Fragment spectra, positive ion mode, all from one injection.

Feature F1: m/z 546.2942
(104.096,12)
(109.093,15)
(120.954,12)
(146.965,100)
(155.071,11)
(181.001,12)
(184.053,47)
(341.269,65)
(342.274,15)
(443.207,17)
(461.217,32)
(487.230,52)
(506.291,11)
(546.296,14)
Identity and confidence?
No annotation. Elutes at 6.7 min.

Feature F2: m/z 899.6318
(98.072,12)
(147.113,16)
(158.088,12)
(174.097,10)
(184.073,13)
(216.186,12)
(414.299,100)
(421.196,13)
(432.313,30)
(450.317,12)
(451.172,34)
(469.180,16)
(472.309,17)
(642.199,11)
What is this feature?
Best ion formula, uncertain: C52H87N2O10+. Confidence 0.67. Elutes at 4.3 min.
Assigned peaks: 147.113 C6H15N2O2+; 414.299 C26H40NO3+; 472.309 C21H46NO10+

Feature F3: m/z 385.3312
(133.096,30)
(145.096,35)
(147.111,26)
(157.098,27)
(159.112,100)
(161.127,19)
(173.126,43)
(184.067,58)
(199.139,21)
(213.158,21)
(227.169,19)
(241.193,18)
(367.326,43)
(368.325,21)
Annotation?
Small ions: 147.111 C6H15N2O2+, 145.096 C6H13N2O2+, 133.096 C5H13N2O2+. Elutes at 8.1 min.

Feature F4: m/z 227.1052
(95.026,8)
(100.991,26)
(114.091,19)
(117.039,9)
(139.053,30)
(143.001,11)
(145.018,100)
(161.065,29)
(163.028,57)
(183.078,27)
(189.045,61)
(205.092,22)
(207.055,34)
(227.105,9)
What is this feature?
Ranked ion formulas (unconfirmed): C7H19N2O4S+ (score 0.08, explains 46%). Elutes at 2.5 min.

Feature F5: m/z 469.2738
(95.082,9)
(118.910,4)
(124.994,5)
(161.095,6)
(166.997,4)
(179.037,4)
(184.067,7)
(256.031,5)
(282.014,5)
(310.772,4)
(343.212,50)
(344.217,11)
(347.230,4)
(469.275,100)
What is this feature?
Unknown. Elutes at 8.2 min.

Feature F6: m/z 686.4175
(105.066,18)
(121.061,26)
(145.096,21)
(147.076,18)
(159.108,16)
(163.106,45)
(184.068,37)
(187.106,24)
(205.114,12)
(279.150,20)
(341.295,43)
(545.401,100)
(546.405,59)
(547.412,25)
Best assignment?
Neutral losses: C2H8NO4P to 545.401. Small ions: 163.106 C6H15N2O3+, 145.096 C6H13N2O2+. Elutes at 8.8 min.

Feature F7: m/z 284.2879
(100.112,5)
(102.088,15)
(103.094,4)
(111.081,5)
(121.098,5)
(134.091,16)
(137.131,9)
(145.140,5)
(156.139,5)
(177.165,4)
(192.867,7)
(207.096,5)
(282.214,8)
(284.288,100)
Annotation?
Unassigned. Elutes at 9.2 min.

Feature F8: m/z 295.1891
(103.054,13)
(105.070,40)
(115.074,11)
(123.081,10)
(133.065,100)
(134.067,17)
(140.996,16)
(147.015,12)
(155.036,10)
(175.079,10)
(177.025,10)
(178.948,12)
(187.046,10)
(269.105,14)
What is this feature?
C17H27O4+; most likely C17H26O4 as [M+H]+. No structure assigned. Confidence 0.81. Elutes at 4.5 min.
Assigned peaks: 103.054 C8H7+; 105.070 C8H9+; 115.074 C6H11O2+; 123.081 C8H11O+; 133.065 C9H9O+

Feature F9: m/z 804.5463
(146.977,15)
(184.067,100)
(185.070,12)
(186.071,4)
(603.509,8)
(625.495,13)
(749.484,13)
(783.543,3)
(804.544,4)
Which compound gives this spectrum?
Best ion formula, uncertain: C46H79NO8P+. Some main peaks are unassigned, so the spectrum may be mixed. Elutes at 10.4 min.

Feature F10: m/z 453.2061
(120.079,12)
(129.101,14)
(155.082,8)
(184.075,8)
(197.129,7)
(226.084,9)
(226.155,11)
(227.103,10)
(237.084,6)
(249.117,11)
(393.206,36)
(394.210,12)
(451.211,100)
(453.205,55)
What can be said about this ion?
Neutral losses: C12H20O10 to 129.101. Elutes at 2.5 min.

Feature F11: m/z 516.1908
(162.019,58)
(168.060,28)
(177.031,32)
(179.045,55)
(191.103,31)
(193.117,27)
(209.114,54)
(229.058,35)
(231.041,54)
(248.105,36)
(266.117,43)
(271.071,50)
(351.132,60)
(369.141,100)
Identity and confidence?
No confident match or formula. Elutes at 2.8 min.

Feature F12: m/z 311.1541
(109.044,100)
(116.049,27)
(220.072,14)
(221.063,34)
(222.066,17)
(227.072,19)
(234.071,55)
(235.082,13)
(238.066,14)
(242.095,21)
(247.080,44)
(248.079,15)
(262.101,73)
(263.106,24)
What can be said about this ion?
[M+H]+ of C19H19FN2O; best candidate, uncertain: N-desmethyl-citalopram, CNCCCC1(c2ccc(F)cc2)OCc2cc(C#N)ccc21. Class: Benzene and substituted derivatives. Confidence 0.53. Elutes at 3.1 min.
Ranked candidates for C19H19FN2O [M+H]+: N-desmethyl-citalopram, CNCCCC1(c2ccc(F)cc2)OCc2cc(C#N)ccc21, p=0.53; [C-]#[N+]c1ccc2c(c1)COC2(CCCNC)c1ccc(F)cc1, p=0.09; CNCCCC1OC(c2ccc(F)cc2)c2ccc(C#N)cc21, p=0.04; other, p=0.34
Assigned peaks: 109.044 C7H6F+; 234.071 C16H9FN+ (C3H11NO lost); 238.066 C15H9FNO+ (C4H11N lost); 242.095 C15H13FNO+ (C4H7N lost); 262.101 C18H13FN+ (CH7NO lost)

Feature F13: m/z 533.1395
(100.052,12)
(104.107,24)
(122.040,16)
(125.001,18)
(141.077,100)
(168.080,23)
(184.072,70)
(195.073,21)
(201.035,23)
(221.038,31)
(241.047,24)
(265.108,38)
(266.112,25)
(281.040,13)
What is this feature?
Ranked ion formulas (unconfirmed): C16H31N4O12P2+ (score 0.09, explains 93%). Small ions: 104.107 C5H14NO+. Commonly read as 104.107 (choline), though other structures fit. Elutes at 4.6 min.

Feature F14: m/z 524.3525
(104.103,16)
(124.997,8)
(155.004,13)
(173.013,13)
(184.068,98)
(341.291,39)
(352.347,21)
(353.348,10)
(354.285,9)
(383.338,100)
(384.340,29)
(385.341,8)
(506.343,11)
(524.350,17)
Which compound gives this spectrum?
Neutral losses: H2O to 506.343. Elutes at 8.1 min.

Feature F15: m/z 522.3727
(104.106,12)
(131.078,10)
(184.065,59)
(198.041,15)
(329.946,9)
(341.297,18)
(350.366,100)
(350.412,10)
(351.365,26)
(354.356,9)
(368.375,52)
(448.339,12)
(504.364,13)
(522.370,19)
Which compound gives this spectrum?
Ranked ion formulas (unconfirmed): C29H52N3O3S+ (score 0.09, explains 53%). Neutral losses: H2O to 504.364. Small ions: 104.106 C5H14NO+. Elutes at 8.9 min.

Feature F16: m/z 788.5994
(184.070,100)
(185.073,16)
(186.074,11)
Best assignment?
Best ion formula, uncertain: C44H85NO8P+. What was isolated is the M+2 isotope of that ion. Elutes at 12.2 min.

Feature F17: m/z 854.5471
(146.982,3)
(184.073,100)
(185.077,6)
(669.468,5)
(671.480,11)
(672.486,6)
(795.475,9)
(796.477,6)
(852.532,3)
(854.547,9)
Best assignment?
Best ion formula, uncertain: C44H82NNaO11P+. This ion alone may not settle the call. Confidence 0.54. Elutes at 9.4 min.
Assigned peaks: 795.475 C41H73NaO11P+ (C3H9N lost); 796.477 C40H72NNaO11P+ (C4H10 lost); 854.547 C44H82NNaO11P+ precursor

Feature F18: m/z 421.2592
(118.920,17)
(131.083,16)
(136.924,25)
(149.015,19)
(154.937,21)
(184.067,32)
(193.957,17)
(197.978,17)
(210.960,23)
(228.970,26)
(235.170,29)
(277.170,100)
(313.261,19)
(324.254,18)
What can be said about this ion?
Not annotated. Elutes at 6.6 min.

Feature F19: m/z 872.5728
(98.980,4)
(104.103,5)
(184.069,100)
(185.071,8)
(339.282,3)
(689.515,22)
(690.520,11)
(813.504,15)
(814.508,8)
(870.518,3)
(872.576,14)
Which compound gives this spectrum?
Best ion formula, uncertain: C50H83NO9P+. A better scan would help confirm this. Elutes at 9.2 min.

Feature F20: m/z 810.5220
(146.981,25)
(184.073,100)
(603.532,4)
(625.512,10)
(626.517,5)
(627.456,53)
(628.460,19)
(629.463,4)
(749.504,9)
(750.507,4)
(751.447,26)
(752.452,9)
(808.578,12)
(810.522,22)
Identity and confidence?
Best ion formula, uncertain: C42H78NNaO10P+. Confidence 0.59. Elutes at 9.6 min.
Assigned peaks: 146.981 C2H5NaO4P+; 749.504 C41H75NaO8P+ (CH3NO2 lost); 751.447 C39H69NaO10P+ (C3H9N lost); 810.522 C42H78NNaO10P+ precursor

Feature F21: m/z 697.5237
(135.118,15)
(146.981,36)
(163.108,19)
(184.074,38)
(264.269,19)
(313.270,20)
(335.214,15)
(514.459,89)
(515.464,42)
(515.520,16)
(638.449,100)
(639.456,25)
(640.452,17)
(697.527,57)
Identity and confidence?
C37H75N2NaO6P+; most likely C37H75N2O6P as [M+Na]+. No structure assigned. Confidence 0.76. Elutes at 9.8 min.
Assigned peaks: 146.981 C2H5NaO4P+; 264.269 C18H34N+; 313.270 C19H37O3+; 515.520 C36H67O+; 638.449 C34H66NNaO6P+ (C3H9N lost); 697.527 C37H75N2NaO6P+ precursor

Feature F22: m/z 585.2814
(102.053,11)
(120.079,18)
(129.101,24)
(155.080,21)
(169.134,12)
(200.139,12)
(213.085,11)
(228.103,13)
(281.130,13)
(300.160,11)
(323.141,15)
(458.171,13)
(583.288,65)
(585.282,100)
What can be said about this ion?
No annotation. Elutes at 2.6 min.

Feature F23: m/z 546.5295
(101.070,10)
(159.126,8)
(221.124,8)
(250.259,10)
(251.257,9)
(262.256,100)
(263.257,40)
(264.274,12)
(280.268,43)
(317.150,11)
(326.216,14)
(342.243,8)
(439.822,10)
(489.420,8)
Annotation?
Small ions: 101.070 C4H9N2O+. Elutes at 12.9 min.

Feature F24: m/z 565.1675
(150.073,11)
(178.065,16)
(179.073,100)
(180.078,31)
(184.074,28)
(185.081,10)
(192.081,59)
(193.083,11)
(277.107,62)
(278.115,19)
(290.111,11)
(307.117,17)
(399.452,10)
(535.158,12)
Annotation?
Neutral losses: CH2O to 535.158. Elutes at 5.4 min.

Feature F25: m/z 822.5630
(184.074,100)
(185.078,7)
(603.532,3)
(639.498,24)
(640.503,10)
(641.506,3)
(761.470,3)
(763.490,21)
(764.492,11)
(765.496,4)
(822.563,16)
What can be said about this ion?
Tentatively the lipid PC 38:6;O (C46H80NO9P, [M+H]+). Confidence 0.53. Elutes at 11.3 min.
Assigned peaks: 763.490 C43H72O9P+ (C3H9N lost); 822.563 C46H81NO9P+ precursor

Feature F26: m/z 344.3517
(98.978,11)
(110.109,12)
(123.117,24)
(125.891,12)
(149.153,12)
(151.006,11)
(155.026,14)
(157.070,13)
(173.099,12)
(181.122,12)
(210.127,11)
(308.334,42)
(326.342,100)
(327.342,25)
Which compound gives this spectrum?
Ion formula C21H46NO2+; adduct and structure open. Some main peaks are unassigned, so the spectrum may be mixed. Elutes at 4.9 min.

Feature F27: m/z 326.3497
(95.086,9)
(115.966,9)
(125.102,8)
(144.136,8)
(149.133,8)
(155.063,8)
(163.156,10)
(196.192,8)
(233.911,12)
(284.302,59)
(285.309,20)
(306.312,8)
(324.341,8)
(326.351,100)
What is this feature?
Neutral losses: C3H6 to 284.302. Small ions: 95.086 C7H11+. Elutes at 10.6 min.

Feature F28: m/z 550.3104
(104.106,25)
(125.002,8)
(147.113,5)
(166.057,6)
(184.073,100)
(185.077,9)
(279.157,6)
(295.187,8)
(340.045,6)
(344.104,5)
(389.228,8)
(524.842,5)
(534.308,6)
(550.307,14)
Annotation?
Best ion formula, uncertain: C26H49NO9P+. A better scan would help confirm this. Confidence 0.85. Elutes at 3.7 min.
Assigned peaks: 104.106 C5H14NO+; 279.157 C16H23O4+; 295.187 C17H27O4+; 550.307 C26H49NO9P+ precursor

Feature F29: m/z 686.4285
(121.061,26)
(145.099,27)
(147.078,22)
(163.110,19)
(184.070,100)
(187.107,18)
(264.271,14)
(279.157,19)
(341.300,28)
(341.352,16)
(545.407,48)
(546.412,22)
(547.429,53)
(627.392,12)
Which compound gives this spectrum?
Neutral losses: C2H8NO4P to 545.407. Elutes at 8.8 min.

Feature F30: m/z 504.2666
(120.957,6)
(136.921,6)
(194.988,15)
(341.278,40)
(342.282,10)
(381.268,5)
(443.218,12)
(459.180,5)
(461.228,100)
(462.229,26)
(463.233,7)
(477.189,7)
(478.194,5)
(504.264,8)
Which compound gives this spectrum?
Tentatively the lipid LPE 17:1;O (C22H44NO8P, [M+Na]+). Confidence 0.53. Elutes at 6.7 min.
Assigned peaks: 443.218 C20H37NaO7P+ (C2H7NO lost); 461.228 C20H39NaO8P+ (C2H5N lost); 504.264 C22H44NNaO8P+ precursor

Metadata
Species: Homo sapiens
Instrument: maXis
Material: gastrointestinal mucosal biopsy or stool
Method: organic extract, maXis
Dataset: Human dataset
